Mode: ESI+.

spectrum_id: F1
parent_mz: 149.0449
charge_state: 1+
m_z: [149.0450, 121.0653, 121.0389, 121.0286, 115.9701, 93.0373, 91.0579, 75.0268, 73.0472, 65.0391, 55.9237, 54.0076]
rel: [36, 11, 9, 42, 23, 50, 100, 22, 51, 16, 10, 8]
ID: No annotation. It comes off at 2.5 min.

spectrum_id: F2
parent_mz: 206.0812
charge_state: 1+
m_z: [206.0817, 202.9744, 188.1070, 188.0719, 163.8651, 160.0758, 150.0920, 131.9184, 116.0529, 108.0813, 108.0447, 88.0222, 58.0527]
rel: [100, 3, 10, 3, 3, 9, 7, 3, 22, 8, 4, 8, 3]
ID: Best ion formula, uncertain: C11H12NO3+. It comes off at 2.6 min.

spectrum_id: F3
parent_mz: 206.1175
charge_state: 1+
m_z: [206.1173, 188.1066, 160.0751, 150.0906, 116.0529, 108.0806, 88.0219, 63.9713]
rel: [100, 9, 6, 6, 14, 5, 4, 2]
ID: Best ion formula, uncertain: C12H16NO2+. It comes off at 2.6 min.
Peaks:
- 108.0806 = C7H10N+
- 150.0906 = C9H12NO+
- 160.0751 = C10H10NO+
- 188.1066 = C12H14NO+
- 206.1173 = precursor

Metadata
Listed for the study as a whole: Botrytis cinerea, Bacillus subtilis
Acquired on: Q Exactive HF
Sample: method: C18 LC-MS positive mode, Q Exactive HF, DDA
Title: Botrytis-Bacillus - Interaction
